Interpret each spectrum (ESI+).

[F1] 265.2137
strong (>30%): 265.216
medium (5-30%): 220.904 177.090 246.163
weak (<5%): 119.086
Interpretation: The ion is C15H30NaO2+. This ion alone may not settle the call. It comes off at 7.9 min.

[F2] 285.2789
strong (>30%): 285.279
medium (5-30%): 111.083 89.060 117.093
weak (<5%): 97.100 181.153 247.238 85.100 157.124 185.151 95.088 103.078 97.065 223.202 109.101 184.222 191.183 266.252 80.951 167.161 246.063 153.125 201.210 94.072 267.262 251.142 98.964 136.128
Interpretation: The ion is C18H37O2+. It comes off at 8.1 min.

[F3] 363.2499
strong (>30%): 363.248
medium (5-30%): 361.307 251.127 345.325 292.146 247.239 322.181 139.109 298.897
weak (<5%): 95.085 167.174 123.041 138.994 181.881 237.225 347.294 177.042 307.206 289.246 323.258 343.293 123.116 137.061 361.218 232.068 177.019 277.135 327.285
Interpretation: Ion formula probably C20H36NaO4+. A better scan would help confirm this. It comes off at 7.8 min.

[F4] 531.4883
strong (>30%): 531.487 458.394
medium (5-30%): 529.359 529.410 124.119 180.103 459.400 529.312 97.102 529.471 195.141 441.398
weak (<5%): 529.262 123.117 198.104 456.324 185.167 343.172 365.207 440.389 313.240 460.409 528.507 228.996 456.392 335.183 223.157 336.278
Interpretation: Small ions: 123.117 C9H15+, 97.102 C7H13+. It comes off at 7.9 min.

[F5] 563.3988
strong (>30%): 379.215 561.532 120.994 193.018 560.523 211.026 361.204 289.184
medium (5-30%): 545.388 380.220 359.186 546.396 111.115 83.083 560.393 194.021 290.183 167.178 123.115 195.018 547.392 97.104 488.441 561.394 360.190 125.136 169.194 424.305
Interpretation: Ion formula probably C33H55O7+. A better scan would help confirm this. Some main peaks are unassigned, so the spectrum may be mixed. It comes off at 8.0 min.

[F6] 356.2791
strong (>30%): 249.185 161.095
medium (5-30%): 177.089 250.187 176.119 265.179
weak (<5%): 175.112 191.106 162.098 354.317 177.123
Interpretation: C20H38NO4+; most likely C20H34O4 as [M+NH4]+. No structure assigned. Some main peaks are unassigned, so the spectrum may be mixed. It comes off at 7.7 min.

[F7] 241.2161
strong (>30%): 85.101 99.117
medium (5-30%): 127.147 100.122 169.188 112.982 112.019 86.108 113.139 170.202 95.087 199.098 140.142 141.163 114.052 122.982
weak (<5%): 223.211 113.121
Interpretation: Ion formula probably C15H29O2+. It comes off at 7.8 min.
Fragment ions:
85.101 = C6H13+ (loss of C9H16O2)
99.117 = C7H15+ (loss of C8H14O2)
127.147 = C9H19+ (loss of C6H10O2)
141.163 = C10H21+ (loss of C5H8O2)

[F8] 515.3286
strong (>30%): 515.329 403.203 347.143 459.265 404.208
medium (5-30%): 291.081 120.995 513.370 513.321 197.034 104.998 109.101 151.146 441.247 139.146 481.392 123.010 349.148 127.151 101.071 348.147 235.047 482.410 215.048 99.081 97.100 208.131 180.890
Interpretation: Ion formula probably C31H48O4P+. A better scan would help confirm this. It comes off at 8.1 min.

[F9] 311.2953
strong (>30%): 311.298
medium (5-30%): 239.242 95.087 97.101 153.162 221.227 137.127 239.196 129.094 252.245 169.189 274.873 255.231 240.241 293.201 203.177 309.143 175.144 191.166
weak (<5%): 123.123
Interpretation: Losses from the precursor: C4H8 to 255.231. Small ions: 97.101 C7H13+. It comes off at 8.0 min.

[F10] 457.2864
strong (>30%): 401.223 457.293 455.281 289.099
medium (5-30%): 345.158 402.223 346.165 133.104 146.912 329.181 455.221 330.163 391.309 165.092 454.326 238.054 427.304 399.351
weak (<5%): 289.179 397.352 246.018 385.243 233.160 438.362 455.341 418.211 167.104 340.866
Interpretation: Losses from the precursor: C4H8 to 401.223. Small ions: 165.092 C10H13O2+. It comes off at 7.8 min.

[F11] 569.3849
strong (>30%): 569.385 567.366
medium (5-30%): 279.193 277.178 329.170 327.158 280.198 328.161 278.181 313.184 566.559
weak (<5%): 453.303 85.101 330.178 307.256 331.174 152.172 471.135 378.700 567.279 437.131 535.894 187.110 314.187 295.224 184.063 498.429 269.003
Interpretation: Ion formula probably C35H53O6+. A better scan would help confirm this. It comes off at 7.9 min.

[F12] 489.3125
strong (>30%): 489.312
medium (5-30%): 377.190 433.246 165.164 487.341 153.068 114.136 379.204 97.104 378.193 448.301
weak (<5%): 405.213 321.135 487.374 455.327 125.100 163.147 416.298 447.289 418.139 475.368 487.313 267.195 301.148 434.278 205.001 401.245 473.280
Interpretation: Ion formula probably C29H46O4P+. A better scan would help confirm this. It comes off at 7.8 min.

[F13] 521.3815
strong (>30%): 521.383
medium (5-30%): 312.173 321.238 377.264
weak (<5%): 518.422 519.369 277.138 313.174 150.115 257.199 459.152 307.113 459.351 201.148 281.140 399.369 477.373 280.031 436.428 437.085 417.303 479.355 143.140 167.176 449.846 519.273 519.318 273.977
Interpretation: Ion formula probably C29H54NaO6+. It comes off at 8.1 min.

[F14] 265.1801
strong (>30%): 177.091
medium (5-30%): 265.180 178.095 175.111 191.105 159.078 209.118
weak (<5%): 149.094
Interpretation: C16H25O3+; most likely C16H24O3 as [M+H]+. No structure assigned. It comes off at 7.7 min.
Fragment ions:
175.111 = C12H15O+ (loss of C4H10O2)
177.091 = C11H13O2+ (loss of C5H12O)
209.118 = C12H17O3+ (loss of C4H8)
265.180 = C16H25O3+ (precursor)

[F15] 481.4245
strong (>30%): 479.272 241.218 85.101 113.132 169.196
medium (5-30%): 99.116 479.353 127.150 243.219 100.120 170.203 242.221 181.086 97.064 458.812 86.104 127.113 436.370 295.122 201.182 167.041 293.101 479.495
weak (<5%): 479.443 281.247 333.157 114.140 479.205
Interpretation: The ion is C30H57O4+. A better scan would help confirm this. It comes off at 7.8 min.

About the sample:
Organism: Homo sapiens
MS platform: maXis
Material: saliva
Clinical group: healthy, caries free
Method: C18 reverse phase, ESI positive, maXis
Extract: methanol-water (4:1)
Dentition stage: Mixed
Study: Children Saliva
Keywords: Saliva Childhood Caries Health
Repository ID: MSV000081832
